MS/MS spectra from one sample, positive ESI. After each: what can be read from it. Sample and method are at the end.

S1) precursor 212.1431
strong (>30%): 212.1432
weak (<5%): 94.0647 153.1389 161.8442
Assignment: Ion C15H18N+, likely [M+H]+ of C15H17N; structure open. Retention 42 s.

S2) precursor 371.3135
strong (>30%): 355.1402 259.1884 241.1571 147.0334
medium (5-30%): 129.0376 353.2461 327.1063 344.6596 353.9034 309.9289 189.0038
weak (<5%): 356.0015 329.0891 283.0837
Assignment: Tentative composition C22H43O4+. This scan alone may not settle the call. Some main peaks are unassigned, so the spectrum may be mixed. Retention 137 s.

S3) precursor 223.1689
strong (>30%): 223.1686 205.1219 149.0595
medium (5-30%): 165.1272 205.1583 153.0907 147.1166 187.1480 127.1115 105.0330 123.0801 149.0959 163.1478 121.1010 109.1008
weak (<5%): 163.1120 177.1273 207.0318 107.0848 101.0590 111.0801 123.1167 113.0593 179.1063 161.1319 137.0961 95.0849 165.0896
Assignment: Ion C14H23O2+, likely [M+H]+ of C14H22O2; structure open. Confidence 0.97. Retention 356 s.
Peak assignments: 95.0849 C7H11+ | 101.0590 C5H9O2+ | 105.0330 C7H5O+ | 107.0848 C8H11+ | 109.1008 C8H13+ | 111.0801 C7H11O+ | 113.0593 C6H9O2+ | 121.1010 C9H13+ | 123.0801 C8H11O+ | 123.1167 C9H15+ | 127.1115 C8H15O+ | 137.0961 C9H13O+ | 147.1166 C11H15+ | 149.0959 C10H13O+ | 153.0907 C9H13O2+ | 161.1319 C12H17+ | 163.1120 C11H15O+ | 163.1478 C12H19+ | 165.1272 C11H17O+ | 177.1273 C12H17O+ | 179.1063 C11H15O2+ | 187.1480 C14H19+ | 205.1583 C14H21O+ | 223.1686 precursor

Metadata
Sample origin: Homo sapiens
Acquired on: LTQ Orbitrap Velos
Study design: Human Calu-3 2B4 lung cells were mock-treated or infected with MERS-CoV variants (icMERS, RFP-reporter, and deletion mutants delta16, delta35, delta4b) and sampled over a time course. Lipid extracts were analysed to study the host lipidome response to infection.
Sample metadata: treatment: MERS-CoV delta16 mutant infection; method: lipidomics, positive mode; material: Calu-3 2B4 cells; time: 7 hours
Project: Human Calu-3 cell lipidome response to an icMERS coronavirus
